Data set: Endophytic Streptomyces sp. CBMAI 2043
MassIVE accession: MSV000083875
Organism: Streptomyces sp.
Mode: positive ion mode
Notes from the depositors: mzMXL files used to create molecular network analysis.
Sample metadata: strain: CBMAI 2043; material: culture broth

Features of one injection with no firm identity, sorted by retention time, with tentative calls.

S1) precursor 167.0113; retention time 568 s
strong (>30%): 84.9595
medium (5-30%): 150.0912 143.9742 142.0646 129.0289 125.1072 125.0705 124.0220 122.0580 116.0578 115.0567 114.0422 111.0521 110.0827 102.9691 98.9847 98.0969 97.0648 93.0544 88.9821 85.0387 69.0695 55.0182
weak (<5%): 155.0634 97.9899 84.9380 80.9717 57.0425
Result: Reads as inorganic or metal-containing ion. This scan alone may not settle the call.

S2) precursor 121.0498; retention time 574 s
strong (>30%): 121.0510 [C5H5N4+ precursor] 94.0403 [C4H4N3+ (loss of HCN)]
medium (5-30%): 67.0297 [C3H3N2+ (loss of C2H2N2)] 56.9642
weak (<5%): 107.0741 106.0642 106.0250 103.0563 95.0424 92.0567 84.9622 83.0612 82.0155 81.0701 80.0644 80.0490 77.0377 68.9981 67.0535 52.0186
Result: Likely formula C5H4N4 ([M+H]+, ion C5H5N4+). This scan alone may not settle the call.
Possible structures for C5H4N4 [M+H]+ (probability): Purine, c1ncc2nc[nH]c2n1 0.34; 1H-pyrrolo[2,3-d]imidazol-5-imine, N=C1C=c2[nH]cnc2=N1 0.05; 2-(1H-azirin-2-yl)-1,3,5-triazine, C1=C(c2ncncn2)N1 0.04; 2,4,7,8-tetrazabicyclo[4.2.1]nona-1(8),2,4,6(9)-tetraene, C1=NC=Nc2cc1[nH]n2 0.03; something else 0.54

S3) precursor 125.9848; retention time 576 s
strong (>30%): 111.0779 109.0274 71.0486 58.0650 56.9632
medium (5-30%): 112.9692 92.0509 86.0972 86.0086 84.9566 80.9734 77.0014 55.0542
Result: Unassigned.

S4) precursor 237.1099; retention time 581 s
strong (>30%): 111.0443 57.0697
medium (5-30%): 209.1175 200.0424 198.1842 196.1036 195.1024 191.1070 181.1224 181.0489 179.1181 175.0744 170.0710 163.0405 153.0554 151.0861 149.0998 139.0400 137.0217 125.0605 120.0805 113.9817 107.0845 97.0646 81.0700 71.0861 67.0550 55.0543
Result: Ranked ion formulas (unconfirmed): C13H17O4+ 0.81. If right, neutral C13H16O4, [M+H]+. If C13H17O4+: main product ions: 209.1175 C12H17O3+, 195.1024 C11H15O3+, 191.1070 C12H15O2+, 181.1224 C11H17O2+, 181.0489 C9H9O4+, 153.0554 C8H9O3+, 139.0400 C7H7O3+, 125.0605 C7H9O2+, 111.0443 C6H7O2+, 97.0646 C6H9O+, 81.0700 C6H9+, 71.0861 C5H11+, 67.0550 C5H7+, 57.0697 C4H9+, 55.0543 C4H7+. Mass differences fit CO to 209.1175, C2H2O to 195.1024, CH2O2 to 191.1070, C4H8 to 181.0489.

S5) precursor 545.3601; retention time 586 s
strong (>30%): 545.3646 [C25H49N6O7+ precursor] 427.2542 [C20H35N4O6+ (loss of C5H14N2O)] 385.2451 [C18H33N4O5+ (loss of C7H16N2O2)] 227.1398 [C11H19N2O3+]
medium (5-30%): 445.8280 429.2597 428.2587 386.2464 367.2329 [C18H31N4O4+ (loss of C7H18N2O3)] 345.2537 339.2374 [C16H35O7+] 303.2402 [C14H31N4O3+] 267.1347 243.1334 [C11H19N2O4+] 201.1221 185.1273 168.1032 165.1026 [C9H13N2O+] 102.0903 100.0390 [C4H6NO2+] 86.0952 84.0806 [C5H10N+]
weak (<5%): 368.2365 320.2381 319.2359 316.1685 183.1145 161.1267
Result: Tentatively CC(=O)N(O)CCCCCNC(=O)CCC(=O)NCCCCCNC(=O)CCC(=O)N(O)CCCCCN or a related isomer (C25H48N6O7, [M+H]+). Class: Fatty Acyls.
Possible structures for C25H48N6O7 [M+H]+ (probability): CC(=O)N(O)CCCCCNC(=O)CCC(=O)NCCCCCNC(=O)CCC(=O)N(O)CCCCCN 0.28; CC(=O)N(O)CCCCCNC(=O)CCC(=O)N(O)CCCCCNC(=O)CCC(=O)NCCCCCN 0.12; something else 0.60

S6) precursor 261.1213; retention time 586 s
strong (>30%): 189.0904 [C12H13O2+ (loss of C2H4N2O)] 147.0437 [C9H7O2+ (loss of C5H10N2O)] 136.0761 [C8H10NO+ (loss of C6H7NO2)] 107.0495 [C7H7O+ (loss of C7H10N2O2)] 70.0643 [C4H8N+ (loss of C10H9NO3)] 58.0645 [C3H8N+] 57.0701 [C4H9+]
medium (5-30%): 246.1439 245.1520 244.0935 233.1309 223.2056 176.1194 [C12H16O+•] 175.0247 155.0839 151.1501 147.1187 136.9328 133.9079 125.0976 121.1038 113.0332 111.0812 [C7H11O+ (loss of C7H6N2O2)] 98.0589 93.0679 83.0488 [C5H7O+ (loss of C9H10N2O2)] 81.0703 [C6H9+ (loss of C8H8N2O3)] 71.0689
Result: Tentatively cyclo(tyrosyl-prolyl), O=C1NC(Cc2ccc(O)cc2)C(=O)N2CCCC12 or a related isomer (C14H16N2O3, [M+H]+).
Possible structures for C14H16N2O3 [M+H]+ (probability): cyclo(tyrosyl-prolyl), O=C1NC(Cc2ccc(O)cc2)C(=O)N2CCCC12 0.58; something else 0.42

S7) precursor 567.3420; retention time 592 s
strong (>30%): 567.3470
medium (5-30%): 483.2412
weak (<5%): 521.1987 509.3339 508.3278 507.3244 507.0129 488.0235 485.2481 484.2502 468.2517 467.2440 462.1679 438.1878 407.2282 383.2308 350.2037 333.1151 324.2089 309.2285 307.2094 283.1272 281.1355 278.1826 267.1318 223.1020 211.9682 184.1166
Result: Composition C25H48N6NaO7+; not identified further. This scan alone may not settle the call.

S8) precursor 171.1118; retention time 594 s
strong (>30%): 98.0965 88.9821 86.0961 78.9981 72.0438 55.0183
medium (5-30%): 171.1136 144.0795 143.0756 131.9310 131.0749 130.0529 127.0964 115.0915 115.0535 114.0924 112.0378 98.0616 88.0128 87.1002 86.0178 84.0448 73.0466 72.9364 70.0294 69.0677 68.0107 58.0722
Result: Ion formula probably C8H15N2O2+. Much of the strong signal is not assigned to this ion.
